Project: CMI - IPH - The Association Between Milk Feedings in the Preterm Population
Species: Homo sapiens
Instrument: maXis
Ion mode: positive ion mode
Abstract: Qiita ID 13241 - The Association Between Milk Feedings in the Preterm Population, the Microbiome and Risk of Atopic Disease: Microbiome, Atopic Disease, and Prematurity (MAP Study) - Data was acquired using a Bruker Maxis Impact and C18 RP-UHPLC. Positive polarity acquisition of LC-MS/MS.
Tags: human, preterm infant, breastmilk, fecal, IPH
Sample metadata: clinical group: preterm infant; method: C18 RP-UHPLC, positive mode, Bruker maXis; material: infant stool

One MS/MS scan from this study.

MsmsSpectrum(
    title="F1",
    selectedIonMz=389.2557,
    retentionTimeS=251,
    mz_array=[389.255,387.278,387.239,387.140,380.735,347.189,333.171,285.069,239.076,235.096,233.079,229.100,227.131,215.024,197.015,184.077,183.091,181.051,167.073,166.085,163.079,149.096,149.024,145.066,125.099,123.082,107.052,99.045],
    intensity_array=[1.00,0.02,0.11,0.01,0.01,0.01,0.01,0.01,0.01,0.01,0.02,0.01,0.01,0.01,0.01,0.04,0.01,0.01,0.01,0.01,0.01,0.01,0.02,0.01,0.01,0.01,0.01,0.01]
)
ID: Low-mass fragments fit 123.082 C8H11O+, 99.045 C5H7O2+.
